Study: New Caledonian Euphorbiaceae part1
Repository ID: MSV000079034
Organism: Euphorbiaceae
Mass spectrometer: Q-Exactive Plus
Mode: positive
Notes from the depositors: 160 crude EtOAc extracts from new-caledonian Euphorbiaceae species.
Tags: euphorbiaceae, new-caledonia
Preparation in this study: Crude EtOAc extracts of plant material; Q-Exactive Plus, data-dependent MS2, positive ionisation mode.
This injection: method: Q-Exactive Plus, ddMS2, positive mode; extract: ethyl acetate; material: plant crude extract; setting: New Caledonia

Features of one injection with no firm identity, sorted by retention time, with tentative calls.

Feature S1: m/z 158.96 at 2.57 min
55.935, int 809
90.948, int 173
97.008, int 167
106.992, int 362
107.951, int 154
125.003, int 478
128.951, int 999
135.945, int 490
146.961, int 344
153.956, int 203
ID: Reads as inorganic or metal-containing ion. Confidence 0.80.

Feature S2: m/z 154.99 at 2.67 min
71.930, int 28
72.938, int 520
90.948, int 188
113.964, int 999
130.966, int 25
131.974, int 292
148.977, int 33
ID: Reads as inorganic or metal-containing ion. Confidence 0.80.

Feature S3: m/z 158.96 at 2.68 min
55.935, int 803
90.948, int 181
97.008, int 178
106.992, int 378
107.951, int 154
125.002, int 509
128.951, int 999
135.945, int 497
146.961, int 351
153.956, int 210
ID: Reads as inorganic or metal-containing ion. Confidence 0.80.

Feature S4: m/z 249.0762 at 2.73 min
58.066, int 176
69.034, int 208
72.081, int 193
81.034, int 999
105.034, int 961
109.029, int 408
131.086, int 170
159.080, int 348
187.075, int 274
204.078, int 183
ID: Small ions: 131.086 C10H11+, 109.029 C6H5O2+, 81.034 C5H5O+, 72.081 C4H10N+, 69.034 C4H5O+.

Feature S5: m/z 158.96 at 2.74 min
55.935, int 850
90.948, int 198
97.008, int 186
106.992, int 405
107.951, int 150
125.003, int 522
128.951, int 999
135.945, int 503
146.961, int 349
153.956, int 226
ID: Reads as inorganic or metal-containing ion. Confidence 0.80.

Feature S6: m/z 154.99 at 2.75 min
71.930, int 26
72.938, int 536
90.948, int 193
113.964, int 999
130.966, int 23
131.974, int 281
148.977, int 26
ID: Reads as inorganic or metal-containing ion. Confidence 0.80.

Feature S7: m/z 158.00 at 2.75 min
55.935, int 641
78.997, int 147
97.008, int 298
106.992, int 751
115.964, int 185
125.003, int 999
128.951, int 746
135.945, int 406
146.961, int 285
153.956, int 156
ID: Reads as inorganic or metal-containing ion. Confidence 0.80.

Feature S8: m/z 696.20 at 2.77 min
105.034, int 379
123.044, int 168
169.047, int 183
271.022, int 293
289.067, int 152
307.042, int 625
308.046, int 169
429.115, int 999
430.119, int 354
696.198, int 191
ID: Small ions: 123.044 C7H7O2+.
